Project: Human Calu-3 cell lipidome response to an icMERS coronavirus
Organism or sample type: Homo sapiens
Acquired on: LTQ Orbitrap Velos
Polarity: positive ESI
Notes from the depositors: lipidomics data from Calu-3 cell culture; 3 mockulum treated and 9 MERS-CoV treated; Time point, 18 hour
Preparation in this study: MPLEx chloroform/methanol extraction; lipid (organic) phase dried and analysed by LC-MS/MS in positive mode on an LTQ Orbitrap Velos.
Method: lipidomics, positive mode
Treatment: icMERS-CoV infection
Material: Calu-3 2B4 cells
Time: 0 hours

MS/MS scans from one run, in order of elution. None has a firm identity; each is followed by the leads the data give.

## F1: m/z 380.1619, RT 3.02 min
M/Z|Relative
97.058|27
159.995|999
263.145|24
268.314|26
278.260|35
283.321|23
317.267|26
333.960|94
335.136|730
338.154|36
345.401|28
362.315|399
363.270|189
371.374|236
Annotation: Ion formula probably C18H26N3O4S+. A better scan would help confirm this. Much of the strong signal is not assigned to this ion.

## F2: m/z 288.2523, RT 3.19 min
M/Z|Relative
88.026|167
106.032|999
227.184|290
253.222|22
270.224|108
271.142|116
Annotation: The ion is C16H34NO3+. A better scan would help confirm this. Much of the strong signal is not assigned to this ion.

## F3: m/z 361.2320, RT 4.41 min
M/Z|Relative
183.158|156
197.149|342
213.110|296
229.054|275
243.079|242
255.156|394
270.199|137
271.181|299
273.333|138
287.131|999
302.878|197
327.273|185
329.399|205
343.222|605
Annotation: Precursor loses H2O to 343.222.

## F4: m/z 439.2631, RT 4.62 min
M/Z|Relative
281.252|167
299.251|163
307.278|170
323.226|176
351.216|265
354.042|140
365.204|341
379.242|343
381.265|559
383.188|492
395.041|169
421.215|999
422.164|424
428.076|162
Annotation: Precursor loses C2H4O2 to 379.242.

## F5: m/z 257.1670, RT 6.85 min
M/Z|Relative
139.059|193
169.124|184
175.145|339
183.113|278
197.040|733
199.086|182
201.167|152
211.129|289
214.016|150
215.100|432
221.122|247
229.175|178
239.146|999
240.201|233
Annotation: No confident match or formula.

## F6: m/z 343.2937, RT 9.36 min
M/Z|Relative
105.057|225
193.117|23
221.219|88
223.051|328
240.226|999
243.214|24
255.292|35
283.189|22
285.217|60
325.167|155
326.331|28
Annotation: Ion formula probably C19H39N2O3+. Much of the strong signal is not assigned to this ion.

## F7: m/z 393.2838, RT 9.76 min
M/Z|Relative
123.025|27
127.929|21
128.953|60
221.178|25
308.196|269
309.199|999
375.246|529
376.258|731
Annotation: Ion formula probably C21H37N4O3+. Much of the strong signal is not assigned to this ion.

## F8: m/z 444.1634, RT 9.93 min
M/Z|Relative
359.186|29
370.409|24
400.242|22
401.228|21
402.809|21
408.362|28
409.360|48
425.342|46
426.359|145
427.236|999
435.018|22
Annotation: Ion formula probably C23H26NO8+. A better scan would help confirm this. Much of the strong signal is not assigned to this ion.

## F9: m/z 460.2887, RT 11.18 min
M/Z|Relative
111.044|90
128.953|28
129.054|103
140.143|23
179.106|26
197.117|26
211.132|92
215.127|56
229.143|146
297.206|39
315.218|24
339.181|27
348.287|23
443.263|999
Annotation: Likely formula C23H38O8 ([M+NH4]+, ion C23H42NO8+). Confidence 0.90.
Chance of each structure for C23H38O8 [M+NH4]+: CC1(C)COC(=O)CCCCC(=O)OCCCCCCOC(=O)CCCCC(=O)OC1, p=0.26 | CC1(C)CCOC(=O)CCCCC(=O)OCC(C)(C)COC(=O)CCCCC(=O)OC1 (in silico), p=0.12 | other, p=0.62
Fragment ions: 111.044: C6H7O2+ | 129.054: C6H9O3+ | 211.132: C12H19O3+ | 215.127: C11H19O4+ | 229.143: C12H21O4+ | 443.263: C23H39O8+

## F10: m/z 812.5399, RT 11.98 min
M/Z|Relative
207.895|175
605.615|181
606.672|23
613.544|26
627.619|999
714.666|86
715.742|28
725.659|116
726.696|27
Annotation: Ion formula probably C44H79NO10P+. A better scan would help confirm this. Much of the strong signal is not assigned to this ion.

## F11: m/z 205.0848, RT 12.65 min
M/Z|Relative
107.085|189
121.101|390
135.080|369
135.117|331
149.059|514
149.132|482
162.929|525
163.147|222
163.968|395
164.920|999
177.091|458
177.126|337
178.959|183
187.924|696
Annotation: Ion formula probably C12H13O3+. The call may need more than this one scan.

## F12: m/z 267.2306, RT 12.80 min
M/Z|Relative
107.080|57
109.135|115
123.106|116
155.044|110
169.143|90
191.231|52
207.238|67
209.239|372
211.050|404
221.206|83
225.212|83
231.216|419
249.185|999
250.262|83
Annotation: Ion formula probably C17H31O2+. A better scan would help confirm this. Much of the strong signal is not assigned to this ion.

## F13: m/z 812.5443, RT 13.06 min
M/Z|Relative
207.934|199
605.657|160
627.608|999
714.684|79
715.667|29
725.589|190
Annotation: Ion formula probably C44H79NO10P+. Confidence 0.52.
Fragment ions: 627.608: C43H79O2+

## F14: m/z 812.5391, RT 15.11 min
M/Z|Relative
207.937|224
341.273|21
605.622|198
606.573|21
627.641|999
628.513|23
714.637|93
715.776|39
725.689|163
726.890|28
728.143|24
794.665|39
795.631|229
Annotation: Ion formula probably C44H79NO10P+. Much of the strong signal is not assigned to this ion.

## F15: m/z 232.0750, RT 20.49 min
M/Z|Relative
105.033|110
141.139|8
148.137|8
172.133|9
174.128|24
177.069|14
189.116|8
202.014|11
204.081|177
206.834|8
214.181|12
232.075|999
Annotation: [M+H-H2O]+ of C16H11NO2, probably 2-Cyano-3,3-diphenylacrylic acid, N#CC(C(=O)O)=C(c1ccccc1)c1ccccc1. Confidence 0.77.
Chance of each structure for C16H11NO2 [M+H-H2O]+: 2-Cyano-3,3-diphenylacrylic acid, N#CC(C(=O)O)=C(c1ccccc1)c1ccccc1, p=0.77 | other, p=0.23
Fragment ions: 105.033: C7H5O+ | 177.069: C14H9+ | 204.081: C15H10N+ | 232.075: precursor
